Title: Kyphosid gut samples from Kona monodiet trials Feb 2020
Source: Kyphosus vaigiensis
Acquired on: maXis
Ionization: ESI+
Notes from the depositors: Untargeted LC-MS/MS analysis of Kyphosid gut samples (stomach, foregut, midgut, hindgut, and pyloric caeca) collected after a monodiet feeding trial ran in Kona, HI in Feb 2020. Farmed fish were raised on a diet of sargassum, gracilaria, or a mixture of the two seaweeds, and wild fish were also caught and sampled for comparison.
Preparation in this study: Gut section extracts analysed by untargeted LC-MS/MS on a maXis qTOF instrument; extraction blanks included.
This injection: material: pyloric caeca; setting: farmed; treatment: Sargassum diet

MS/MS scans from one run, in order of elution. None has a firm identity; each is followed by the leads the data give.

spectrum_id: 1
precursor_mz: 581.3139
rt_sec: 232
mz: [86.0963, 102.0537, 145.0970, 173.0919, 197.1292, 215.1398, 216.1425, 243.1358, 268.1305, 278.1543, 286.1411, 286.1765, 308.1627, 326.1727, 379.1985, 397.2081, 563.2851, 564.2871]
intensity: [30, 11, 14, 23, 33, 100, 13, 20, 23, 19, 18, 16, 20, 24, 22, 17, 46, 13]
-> Small ions: 173.0919 C7H13N2O3+, 145.0970 C6H13N2O2+, 86.0963 C5H12N+. Often a marker: 86.0963 (leucine or isoleucine immonium); isomers are possible.

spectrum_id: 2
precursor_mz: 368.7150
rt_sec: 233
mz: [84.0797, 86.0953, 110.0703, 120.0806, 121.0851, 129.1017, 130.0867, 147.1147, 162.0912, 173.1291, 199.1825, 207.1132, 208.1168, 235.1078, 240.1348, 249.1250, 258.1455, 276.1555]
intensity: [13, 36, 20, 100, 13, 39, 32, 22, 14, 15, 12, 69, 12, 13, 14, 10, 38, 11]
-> Small ions: 130.0867 C6H12NO2+, 120.0806 C8H10N+. Often a marker: 120.0806 (phenylalanine immonium); isomers are possible.

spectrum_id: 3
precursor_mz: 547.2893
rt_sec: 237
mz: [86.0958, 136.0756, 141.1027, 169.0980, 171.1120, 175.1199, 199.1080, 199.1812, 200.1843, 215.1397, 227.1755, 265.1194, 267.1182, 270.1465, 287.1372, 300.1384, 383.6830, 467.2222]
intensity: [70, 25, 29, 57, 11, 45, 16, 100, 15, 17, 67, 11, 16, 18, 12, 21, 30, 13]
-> Small ions: 141.1027 C7H13N2O+, 136.0756 C8H10NO+, 86.0958 C5H12N+. Often a marker: 136.0756 (tyrosine immonium), 86.0958 (leucine or isoleucine immonium); isomers are possible.

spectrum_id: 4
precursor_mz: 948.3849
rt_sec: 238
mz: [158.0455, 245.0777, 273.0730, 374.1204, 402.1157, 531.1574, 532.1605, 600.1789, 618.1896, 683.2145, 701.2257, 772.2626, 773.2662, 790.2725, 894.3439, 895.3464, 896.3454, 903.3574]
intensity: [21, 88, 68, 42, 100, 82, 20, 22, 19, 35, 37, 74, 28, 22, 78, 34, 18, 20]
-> No confident match or formula.

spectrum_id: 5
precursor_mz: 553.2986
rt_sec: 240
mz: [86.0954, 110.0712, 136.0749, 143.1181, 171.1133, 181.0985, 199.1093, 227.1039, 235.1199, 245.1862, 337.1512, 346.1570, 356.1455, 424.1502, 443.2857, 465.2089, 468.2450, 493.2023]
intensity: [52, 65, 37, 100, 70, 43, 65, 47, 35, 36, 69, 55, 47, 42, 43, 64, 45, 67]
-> Small ions: 143.1181 C7H15N2O+, 110.0712 C5H8N3+. Often a marker: 110.0712 (histidine immonium); isomers are possible.

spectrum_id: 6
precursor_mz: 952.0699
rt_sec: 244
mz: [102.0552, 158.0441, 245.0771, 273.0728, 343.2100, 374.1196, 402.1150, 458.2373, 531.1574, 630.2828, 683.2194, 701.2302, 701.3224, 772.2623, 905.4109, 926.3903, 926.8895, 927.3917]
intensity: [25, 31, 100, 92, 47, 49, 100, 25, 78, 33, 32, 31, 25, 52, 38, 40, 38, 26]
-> Small ions: 102.0552 C4H8NO2+.

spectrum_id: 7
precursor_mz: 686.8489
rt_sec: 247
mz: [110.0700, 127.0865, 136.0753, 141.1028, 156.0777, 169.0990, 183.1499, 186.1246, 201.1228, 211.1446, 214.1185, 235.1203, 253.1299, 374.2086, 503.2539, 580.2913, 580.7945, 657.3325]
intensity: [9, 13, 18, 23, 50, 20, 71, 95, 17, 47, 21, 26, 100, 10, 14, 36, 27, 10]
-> Small ions: 141.1028 C7H13N2O+, 127.0865 C6H11N2O+.

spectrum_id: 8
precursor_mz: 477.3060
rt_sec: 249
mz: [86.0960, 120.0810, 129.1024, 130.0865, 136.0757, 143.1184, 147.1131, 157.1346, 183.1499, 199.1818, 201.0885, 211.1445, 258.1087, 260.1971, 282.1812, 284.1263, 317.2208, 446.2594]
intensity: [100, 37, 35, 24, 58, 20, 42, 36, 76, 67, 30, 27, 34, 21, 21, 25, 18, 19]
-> Best ion formula, uncertain: C23H42N4NaO5+. This ion alone may not settle the call. (p = 0.57).
Peaks:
- 201.0885: C11H14NaO2+
- 183.1499: C10H19N2O+
- 147.1131: C6H15N2O2+
- 143.1184: C7H15N2O+
- 136.0757: C8H10NO+
- 130.0865: C6H12NO2+
- 129.1024: C6H13N2O+
- 120.0810: C8H10N+
- 86.0960: C5H12N+
